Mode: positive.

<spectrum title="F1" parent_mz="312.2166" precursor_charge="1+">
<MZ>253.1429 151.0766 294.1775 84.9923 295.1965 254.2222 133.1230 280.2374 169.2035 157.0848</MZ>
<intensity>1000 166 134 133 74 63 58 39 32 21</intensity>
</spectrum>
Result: Tentative composition C17H30NO4+. Retention 3.0 min.
Peak assignments: 84.9923 = C3HO3+; 133.1230 = C7H17O2+; 253.1429 = C14H21O4+ (C3H9N lost)

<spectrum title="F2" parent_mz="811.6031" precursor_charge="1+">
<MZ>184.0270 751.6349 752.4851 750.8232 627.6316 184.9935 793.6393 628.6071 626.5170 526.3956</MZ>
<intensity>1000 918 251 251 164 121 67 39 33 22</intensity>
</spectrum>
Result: Tentative composition C46H85NO8P+. The selected precursor is its M+1 isotope peak. Retention 21.0 min.

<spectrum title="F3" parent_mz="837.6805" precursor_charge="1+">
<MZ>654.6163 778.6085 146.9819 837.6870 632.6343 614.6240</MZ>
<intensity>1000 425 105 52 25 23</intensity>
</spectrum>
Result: Likely the lipid SM 42:1;O2 (C47H95N2O6P, [M+Na]+). Retention 24.8 min.
Peak assignments: 146.9819 = C2H5NaO4P+; 778.6085 = C44H86NNaO6P+ (C3H9N lost); 837.6870 = precursor

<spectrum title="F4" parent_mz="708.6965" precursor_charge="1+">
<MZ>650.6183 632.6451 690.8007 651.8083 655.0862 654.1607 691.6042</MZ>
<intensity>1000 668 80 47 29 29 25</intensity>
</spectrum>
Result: Formula candidates: C44H90N3O3+ 0.19. Retention 25.3 min.

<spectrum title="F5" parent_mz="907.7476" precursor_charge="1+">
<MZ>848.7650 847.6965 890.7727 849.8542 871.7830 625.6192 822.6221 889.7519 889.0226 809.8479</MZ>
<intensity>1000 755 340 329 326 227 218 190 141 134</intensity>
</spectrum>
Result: Tentative composition C57H99N2O6+. Another ion of the same compound would help confirm this. Retention 26.0 min.

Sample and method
Organism: Homo sapiens
Instrument: LTQ Velos ETD
Method: LC-MS/MS lipidomics positive mode
Material: blood plasma
Clinical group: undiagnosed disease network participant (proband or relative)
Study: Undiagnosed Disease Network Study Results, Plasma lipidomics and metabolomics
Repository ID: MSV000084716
